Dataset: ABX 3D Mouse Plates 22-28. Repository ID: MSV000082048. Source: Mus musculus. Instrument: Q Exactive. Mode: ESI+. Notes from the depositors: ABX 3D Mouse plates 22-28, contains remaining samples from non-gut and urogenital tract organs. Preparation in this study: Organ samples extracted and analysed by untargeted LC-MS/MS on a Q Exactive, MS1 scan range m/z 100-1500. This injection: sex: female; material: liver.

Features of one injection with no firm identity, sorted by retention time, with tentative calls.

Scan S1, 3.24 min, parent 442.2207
	70.0654|260 C4H8N+
	72.0811|98 C4H10N+
	74.9034|43
	84.0807|81 C5H10N+
	86.0965|465 C5H12N+
	91.9357|44
	104.1071|814 C5H14NO+
	105.1102|49
	129.1023|89
	143.1187|46
	184.0733|999 C5H15NO4P+
	204.0338|46
ID: C18H37NO9P+; most likely C18H36NO9P as [M+H]+. No structure assigned. Confidence 0.87.

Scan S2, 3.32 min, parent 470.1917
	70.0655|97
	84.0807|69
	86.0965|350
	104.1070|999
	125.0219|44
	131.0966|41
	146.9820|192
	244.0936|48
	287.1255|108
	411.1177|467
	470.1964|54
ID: Losses from the precursor: C3H9N to 411.1177. Candidate ion formulas, none certain: C24H28N3O7+ (score 0.61, explains 85%). If right, neutral C24H27N3O7, [M+H]+. Under C24H28N3O7+: peaks explained: 411.1177 C21H19N2O7+, 244.0936 C9H14N3O5+, 104.1070 C5H14NO+, 86.0965 C5H12N+, 84.0807 C5H10N+, 70.0655 C4H8N+. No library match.

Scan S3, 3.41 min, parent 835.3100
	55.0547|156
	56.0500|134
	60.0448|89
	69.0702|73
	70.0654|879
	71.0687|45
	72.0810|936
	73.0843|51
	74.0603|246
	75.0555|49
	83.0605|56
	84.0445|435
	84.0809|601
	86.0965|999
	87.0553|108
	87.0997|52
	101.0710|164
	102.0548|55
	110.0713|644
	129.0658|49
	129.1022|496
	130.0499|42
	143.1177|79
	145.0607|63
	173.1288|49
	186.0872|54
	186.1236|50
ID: Small ions: 145.0607 C5H9N2O3+, 143.1177 C7H15N2O+, 129.1022 C6H13N2O+, 110.0713 C5H8N3+, 102.0548 C4H8NO2+, 101.0710 C4H9N2O+, 87.0553 C3H7N2O+, 86.0965 C5H12N+, 84.0809 C5H10N+, 84.0445 C4H6NO+, 83.0605 C4H7N2+, 74.0603 C3H8NO+, 72.0810 C4H10N+, 70.0654 C4H8N+, 69.0702 C5H9+, 60.0448 C2H6NO+, 56.0500 C3H6N+, 55.0547 C4H7+. Possible markers: 110.0713 (histidine immonium), 86.0965 (leucine or isoleucine immonium), 84.0809 (lysine or pipecolate immonium). No formula scored well. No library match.

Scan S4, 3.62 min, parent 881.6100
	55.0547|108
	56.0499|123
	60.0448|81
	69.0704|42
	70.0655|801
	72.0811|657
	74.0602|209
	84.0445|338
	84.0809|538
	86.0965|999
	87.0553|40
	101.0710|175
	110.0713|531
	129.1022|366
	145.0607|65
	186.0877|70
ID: Small ions: 145.0607 C5H9N2O3+, 129.1022 C6H13N2O+, 110.0713 C5H8N3+, 101.0710 C4H9N2O+, 86.0965 C5H12N+, 84.0809 C5H10N+, 84.0445 C4H6NO+, 74.0602 C3H8NO+, 72.0811 C4H10N+, 70.0655 C4H8N+, 60.0448 C2H6NO+, 56.0499 C3H6N+, 55.0547 C4H7+. Possible markers: 110.0713 (histidine immonium), 86.0965 (leucine or isoleucine immonium), 84.0809 (lysine or pipecolate immonium). No formula scored well. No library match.

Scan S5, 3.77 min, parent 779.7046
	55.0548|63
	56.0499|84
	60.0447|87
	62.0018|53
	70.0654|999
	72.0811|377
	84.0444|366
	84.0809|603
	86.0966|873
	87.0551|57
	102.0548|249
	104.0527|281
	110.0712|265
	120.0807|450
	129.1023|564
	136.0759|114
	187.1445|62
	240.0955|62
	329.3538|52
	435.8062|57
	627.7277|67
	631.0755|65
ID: Small ions: 136.0759 C8H10NO+, 129.1023 C6H13N2O+, 120.0807 C8H10N+, 110.0712 C5H8N3+, 102.0548 C4H8NO2+, 87.0551 C3H7N2O+, 86.0966 C5H12N+, 84.0809 C5H10N+, 84.0444 C4H6NO+, 72.0811 C4H10N+, 70.0654 C4H8N+, 60.0447 C2H6NO+, 56.0499 C3H6N+, 55.0548 C4H7+. Possible markers: 120.0807 (phenylalanine immonium), 110.0712 (histidine immonium), 86.0966 (leucine or isoleucine immonium). No formula scored well. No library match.

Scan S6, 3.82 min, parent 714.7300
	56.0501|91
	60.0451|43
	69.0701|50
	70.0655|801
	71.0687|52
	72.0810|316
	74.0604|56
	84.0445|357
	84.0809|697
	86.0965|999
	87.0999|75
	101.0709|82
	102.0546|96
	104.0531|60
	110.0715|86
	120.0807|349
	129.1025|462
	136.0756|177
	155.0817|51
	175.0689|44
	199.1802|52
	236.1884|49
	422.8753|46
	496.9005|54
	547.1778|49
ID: Small ions: 155.0817 C7H11N2O2+, 136.0756 C8H10NO+, 129.1025 C6H13N2O+, 120.0807 C8H10N+, 110.0715 C5H8N3+, 102.0546 C4H8NO2+, 101.0709 C4H9N2O+, 86.0965 C5H12N+, 84.0809 C5H10N+, 84.0445 C4H6NO+, 74.0604 C3H8NO+, 72.0810 C4H10N+, 70.0655 C4H8N+, 69.0701 C5H9+, 56.0501 C3H6N+. Possible markers: 136.0756 (tyrosine immonium), 120.0807 (phenylalanine immonium), 86.0965 (leucine or isoleucine immonium). No formula scored well. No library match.

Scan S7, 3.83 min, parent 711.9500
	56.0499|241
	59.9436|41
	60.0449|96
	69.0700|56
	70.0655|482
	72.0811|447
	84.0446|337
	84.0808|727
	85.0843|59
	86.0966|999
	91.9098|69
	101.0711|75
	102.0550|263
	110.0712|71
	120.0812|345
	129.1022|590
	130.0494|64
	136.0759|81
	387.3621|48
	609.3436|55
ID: Small ions: 136.0759 C8H10NO+, 130.0494 C5H8NO3+, 129.1022 C6H13N2O+, 120.0812 C8H10N+, 110.0712 C5H8N3+, 102.0550 C4H8NO2+, 101.0711 C4H9N2O+, 86.0966 C5H12N+, 84.0808 C5H10N+, 84.0446 C4H6NO+, 72.0811 C4H10N+, 70.0655 C4H8N+, 69.0700 C5H9+, 60.0449 C2H6NO+, 56.0499 C3H6N+. Possible markers: 120.0812 (phenylalanine immonium), 86.0966 (leucine or isoleucine immonium), 84.0808 (lysine or pipecolate immonium). No formula scored well. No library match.

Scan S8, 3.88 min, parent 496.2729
	95.0854|52 C7H11+
	104.8505|42
	126.0221|465 C2H8NO3S+
	159.1171|49 C12H15+
	197.1327|44 C15H17+
	199.1488|55 C15H19+
	208.0648|45 C7H14NO4S+
	209.1329|96 C16H17+
	211.1492|57 C16H19+
	223.1493|56
	227.1443|324
	235.1484|77 C18H19+
	253.1577|189 C18H21O+
	263.1786|45 C20H23+
	307.2396|53
	317.2246|333
	335.2370|999 C24H31O+
	336.2404|72
	353.2487|253 C24H33O2+
	460.2527|219 C26H38NO4S+ (2 H2O lost)
	478.2629|198 C26H40NO5S+ (H2O lost)
	496.2698|54 C26H42NO6S+ precursor
ID: [M+H-H2O]+ of C26H43NO7S; a weak lead is 7-oxo-taurodeoxycholate, CC(CCC(=O)NCCS(=O)(=O)O)C1CCC2C3C(=O)CC4CC(O)CCC4(C)C3CC(O)C12C or something close to it. Confidence 0.52.
Ranked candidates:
- 7-oxo-taurodeoxycholate, CC(CCC(=O)NCCS(=O)(=O)O)C1CCC2C3C(=O)CC4CC(O)CCC4(C)C3CC(O)C12C as [M+H-H2O]+: 28%
- CC(CCC(=O)NCCS(=O)(=O)O)C1CCC2C3=CCC4CC(O)CCC4(C)C3CC(=O)C21C as [M+H]+ (in silico): 9%
- none of these: 63%

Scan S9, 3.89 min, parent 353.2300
	52.9659|56
	55.0547|312 C4H7+
	64.9690|54
	69.0701|61 C5H9+
	71.0859|269 C5H11+
	79.0545|67 C6H7+
	83.0493|322 C5H7O+
	83.9975|67
	91.0544|104 C7H7+
	93.0700|294 C7H9+
	99.0804|108 C6H11O+
	101.0598|895 C5H9O2+
	107.0854|84 C8H11+
	111.0441|999 C6H7O2+
	117.0703|73 C9H9+
	119.0853|155 C9H11+
	121.0650|153 C8H9O+
	129.0546|612 C6H9O3+
	131.0849|88 C10H11+
	157.1011|166 C12H13+
	169.1860|61
	173.1332|70 C13H17+
	181.0855|271 C10H13O3+
	189.1639|271 C14H21+
	191.1429|77 C13H19O+
	221.9557|96
	299.2012|67 C20H27O2+ (3 H2O lost)
	317.2125|125 C20H29O3+ (2 H2O lost)
ID: [M+H]+ of C20H32O5; a weak lead is PGI2, CCCCCC(O)C=CC1C(O)CC2OC(=CCCCC(=O)O)CC21 or something close to it. Confidence 0.53.
Ranked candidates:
- 6-keto-PGF1a, CCCCCC(O)C=CC1C(O)CC(O)C1CC(=O)CCCCC(=O)O as [M+H-H2O]+: 30%
- PGI2, CCCCCC(O)C=CC1C(O)CC2OC(=CCCCC(=O)O)CC21 as [M+H]+: 19%
- none of these: 51%

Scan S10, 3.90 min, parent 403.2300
	90.1039|32
	331.2088|732 C15H32NaO6+ (C3H4O2 lost)
	403.2302|999 C18H36NaO8+ precursor
ID: Best ion formula, uncertain: C18H36NaO8+. Confidence 0.50.

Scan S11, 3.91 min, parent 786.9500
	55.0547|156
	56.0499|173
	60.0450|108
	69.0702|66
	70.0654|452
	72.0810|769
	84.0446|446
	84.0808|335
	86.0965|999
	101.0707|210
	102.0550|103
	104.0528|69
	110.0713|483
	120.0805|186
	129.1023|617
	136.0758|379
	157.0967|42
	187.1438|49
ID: Small ions: 136.0758 C8H10NO+, 129.1023 C6H13N2O+, 120.0805 C8H10N+, 110.0713 C5H8N3+, 102.0550 C4H8NO2+, 101.0707 C4H9N2O+, 86.0965 C5H12N+, 84.0808 C5H10N+, 84.0446 C4H6NO+, 72.0810 C4H10N+, 70.0654 C4H8N+, 69.0702 C5H9+, 60.0450 C2H6NO+, 56.0499 C3H6N+, 55.0547 C4H7+. Possible markers: 136.0758 (tyrosine immonium), 120.0805 (phenylalanine immonium), 110.0713 (histidine immonium). No formula scored well. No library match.

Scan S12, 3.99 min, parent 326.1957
	64.9022|58
	85.0286|999 C4H5O2+
	97.0242|59
	129.0896|59
	133.0441|64
	155.0349|63 C7H7O4+
	165.0912|128 C10H13O2+
	168.2090|66
	183.1014|726 C10H15O3+
	267.1217|135 C14H19O5+ (C3H9N lost)
	312.3058|68
	326.1982|269 C17H28NO5+ precursor
ID: Best ion formula, uncertain: C17H28NO5+. Confidence 0.88.

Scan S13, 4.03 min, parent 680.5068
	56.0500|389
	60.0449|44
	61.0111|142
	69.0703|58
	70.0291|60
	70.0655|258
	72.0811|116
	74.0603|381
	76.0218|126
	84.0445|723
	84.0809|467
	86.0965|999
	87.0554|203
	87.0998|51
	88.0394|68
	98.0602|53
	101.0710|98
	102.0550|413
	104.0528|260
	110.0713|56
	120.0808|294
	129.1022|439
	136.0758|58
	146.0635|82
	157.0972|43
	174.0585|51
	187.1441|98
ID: Small ions: 136.0758 C8H10NO+, 129.1022 C6H13N2O+, 120.0808 C8H10N+, 110.0713 C5H8N3+, 102.0550 C4H8NO2+, 101.0710 C4H9N2O+, 98.0602 C5H8NO+, 88.0394 C3H6NO2+, 87.0554 C3H7N2O+, 86.0965 C5H12N+, 84.0809 C5H10N+, 84.0445 C4H6NO+, 74.0603 C3H8NO+, 72.0811 C4H10N+, 70.0655 C4H8N+, 70.0291 C3H4NO+, 69.0703 C5H9+, 56.0500 C3H6N+. Possible markers: 120.0808 (phenylalanine immonium), 86.0965 (leucine or isoleucine immonium), 84.0809 (lysine or pipecolate immonium). No formula scored well. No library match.

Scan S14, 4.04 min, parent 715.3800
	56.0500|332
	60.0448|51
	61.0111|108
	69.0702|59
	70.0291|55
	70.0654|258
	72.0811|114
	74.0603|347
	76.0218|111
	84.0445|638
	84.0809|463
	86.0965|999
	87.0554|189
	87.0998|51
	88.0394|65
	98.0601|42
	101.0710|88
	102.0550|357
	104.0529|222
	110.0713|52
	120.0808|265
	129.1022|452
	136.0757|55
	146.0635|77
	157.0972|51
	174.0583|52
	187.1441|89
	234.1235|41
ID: Small ions: 157.0972 C7H13N2O2+, 136.0757 C8H10NO+, 129.1022 C6H13N2O+, 120.0808 C8H10N+, 110.0713 C5H8N3+, 102.0550 C4H8NO2+, 101.0710 C4H9N2O+, 88.0394 C3H6NO2+, 87.0554 C3H7N2O+, 86.0965 C5H12N+, 84.0809 C5H10N+, 84.0445 C4H6NO+, 74.0603 C3H8NO+, 72.0811 C4H10N+, 70.0654 C4H8N+, 70.0291 C3H4NO+, 69.0702 C5H9+, 60.0448 C2H6NO+, 56.0500 C3H6N+. Possible markers: 120.0808 (phenylalanine immonium), 86.0965 (leucine or isoleucine immonium), 84.0809 (lysine or pipecolate immonium). No formula scored well. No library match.

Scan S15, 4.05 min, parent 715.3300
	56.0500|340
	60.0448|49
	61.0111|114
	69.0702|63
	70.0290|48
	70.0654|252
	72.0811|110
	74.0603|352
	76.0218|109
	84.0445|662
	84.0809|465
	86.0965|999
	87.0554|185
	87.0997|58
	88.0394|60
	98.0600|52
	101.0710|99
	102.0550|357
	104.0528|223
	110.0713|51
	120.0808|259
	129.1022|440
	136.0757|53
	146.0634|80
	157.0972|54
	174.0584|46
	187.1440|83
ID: Small ions: 157.0972 C7H13N2O2+, 136.0757 C8H10NO+, 129.1022 C6H13N2O+, 120.0808 C8H10N+, 110.0713 C5H8N3+, 102.0550 C4H8NO2+, 101.0710 C4H9N2O+, 98.0600 C5H8NO+, 88.0394 C3H6NO2+, 87.0554 C3H7N2O+, 86.0965 C5H12N+, 84.0809 C5H10N+, 84.0445 C4H6NO+, 74.0603 C3H8NO+, 72.0811 C4H10N+, 70.0654 C4H8N+, 69.0702 C5H9+, 56.0500 C3H6N+. Possible markers: 120.0808 (phenylalanine immonium), 86.0965 (leucine or isoleucine immonium), 84.0809 (lysine or pipecolate immonium). No formula scored well. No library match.

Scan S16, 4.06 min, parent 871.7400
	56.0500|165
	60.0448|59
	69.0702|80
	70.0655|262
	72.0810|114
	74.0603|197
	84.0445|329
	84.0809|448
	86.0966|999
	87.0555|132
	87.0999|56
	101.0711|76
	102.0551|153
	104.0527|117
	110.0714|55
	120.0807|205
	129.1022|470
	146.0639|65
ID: Small ions: 129.1022 C6H13N2O+, 120.0807 C8H10N+, 110.0714 C5H8N3+, 102.0551 C4H8NO2+, 101.0711 C4H9N2O+, 87.0555 C3H7N2O+, 86.0966 C5H12N+, 84.0809 C5H10N+, 84.0445 C4H6NO+, 74.0603 C3H8NO+, 72.0810 C4H10N+, 70.0655 C4H8N+, 69.0702 C5H9+, 60.0448 C2H6NO+, 56.0500 C3H6N+. Possible markers: 120.0807 (phenylalanine immonium), 86.0966 (leucine or isoleucine immonium), 84.0809 (lysine or pipecolate immonium). No formula scored well. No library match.

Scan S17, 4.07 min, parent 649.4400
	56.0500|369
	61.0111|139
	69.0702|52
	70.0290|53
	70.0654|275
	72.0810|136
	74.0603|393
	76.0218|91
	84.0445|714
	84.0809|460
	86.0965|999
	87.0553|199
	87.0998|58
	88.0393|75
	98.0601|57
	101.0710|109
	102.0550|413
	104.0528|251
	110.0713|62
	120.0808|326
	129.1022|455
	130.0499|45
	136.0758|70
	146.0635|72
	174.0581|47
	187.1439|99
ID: Small ions: 136.0758 C8H10NO+, 129.1022 C6H13N2O+, 120.0808 C8H10N+, 110.0713 C5H8N3+, 102.0550 C4H8NO2+, 101.0710 C4H9N2O+, 98.0601 C5H8NO+, 88.0393 C3H6NO2+, 87.0553 C3H7N2O+, 86.0965 C5H12N+, 84.0809 C5H10N+, 84.0445 C4H6NO+, 74.0603 C3H8NO+, 72.0810 C4H10N+, 70.0654 C4H8N+, 70.0290 C3H4NO+, 69.0702 C5H9+, 56.0500 C3H6N+. Possible markers: 120.0808 (phenylalanine immonium), 86.0965 (leucine or isoleucine immonium), 84.0809 (lysine or pipecolate immonium). No formula scored well. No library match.

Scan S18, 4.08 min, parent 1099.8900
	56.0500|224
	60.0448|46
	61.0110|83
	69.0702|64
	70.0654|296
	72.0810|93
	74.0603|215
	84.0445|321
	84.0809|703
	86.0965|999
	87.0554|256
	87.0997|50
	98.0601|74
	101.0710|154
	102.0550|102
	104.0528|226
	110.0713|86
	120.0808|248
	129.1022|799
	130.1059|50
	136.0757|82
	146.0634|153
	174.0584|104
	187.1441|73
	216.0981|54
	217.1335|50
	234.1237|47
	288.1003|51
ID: Small ions: 136.0757 C8H10NO+, 129.1022 C6H13N2O+, 120.0808 C8H10N+, 110.0713 C5H8N3+, 102.0550 C4H8NO2+, 101.0710 C4H9N2O+, 98.0601 C5H8NO+, 87.0554 C3H7N2O+, 86.0965 C5H12N+, 84.0809 C5H10N+, 84.0445 C4H6NO+, 74.0603 C3H8NO+, 72.0810 C4H10N+, 70.0654 C4H8N+, 69.0702 C5H9+, 56.0500 C3H6N+. Possible markers: 120.0808 (phenylalanine immonium), 86.0965 (leucine or isoleucine immonium), 84.0809 (lysine or pipecolate immonium). No formula scored well. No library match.

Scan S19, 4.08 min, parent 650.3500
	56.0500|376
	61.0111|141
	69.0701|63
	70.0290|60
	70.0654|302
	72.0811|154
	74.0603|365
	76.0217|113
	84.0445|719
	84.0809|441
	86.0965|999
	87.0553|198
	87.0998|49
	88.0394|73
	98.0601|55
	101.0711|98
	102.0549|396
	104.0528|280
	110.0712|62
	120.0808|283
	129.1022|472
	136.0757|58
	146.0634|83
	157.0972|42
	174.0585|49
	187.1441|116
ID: Small ions: 136.0757 C8H10NO+, 129.1022 C6H13N2O+, 120.0808 C8H10N+, 110.0712 C5H8N3+, 102.0549 C4H8NO2+, 101.0711 C4H9N2O+, 98.0601 C5H8NO+, 88.0394 C3H6NO2+, 87.0553 C3H7N2O+, 86.0965 C5H12N+, 84.0809 C5H10N+, 84.0445 C4H6NO+, 74.0603 C3H8NO+, 72.0811 C4H10N+, 70.0654 C4H8N+, 70.0290 C3H4NO+, 69.0701 C5H9+, 56.0500 C3H6N+. Possible markers: 120.0808 (phenylalanine immonium), 86.0965 (leucine or isoleucine immonium), 84.0809 (lysine or pipecolate immonium). No formula scored well. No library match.
